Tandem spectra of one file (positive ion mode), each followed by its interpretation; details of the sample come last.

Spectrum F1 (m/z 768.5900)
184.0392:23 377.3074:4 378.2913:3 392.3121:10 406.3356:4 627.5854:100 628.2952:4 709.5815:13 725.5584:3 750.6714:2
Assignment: Tentative composition C44H83NO7P+. A better scan would help confirm this. Observed at 3190 s.
Annotated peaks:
  184.0392 C11H6NO2+

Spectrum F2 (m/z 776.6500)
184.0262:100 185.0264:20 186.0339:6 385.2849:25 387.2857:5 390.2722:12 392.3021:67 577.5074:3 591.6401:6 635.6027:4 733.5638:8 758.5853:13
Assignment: Tentative composition C44H91NO7P+. A better scan would help confirm this. Some main peaks are unassigned, so the spectrum may be mixed. Observed at 3159 s.

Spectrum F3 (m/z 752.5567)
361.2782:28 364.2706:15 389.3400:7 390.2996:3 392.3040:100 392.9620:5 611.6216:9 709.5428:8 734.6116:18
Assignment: Tentative composition C43H79NO7P+. Observed at 3270 s.
Annotated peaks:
  389.3400 C26H45O2+

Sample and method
Organism or sample type: Homo sapiens
Mass spectrometer: LTQ Orbitrap Velos
Preparation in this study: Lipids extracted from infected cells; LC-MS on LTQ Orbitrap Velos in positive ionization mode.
This injection: material: cells; treatment: mock infection; time: 0 h post-infection; strain: 2B4; method: lipidomics, positive ionization, LTQ Orbitrap Velos; dose: MOI 5
Title: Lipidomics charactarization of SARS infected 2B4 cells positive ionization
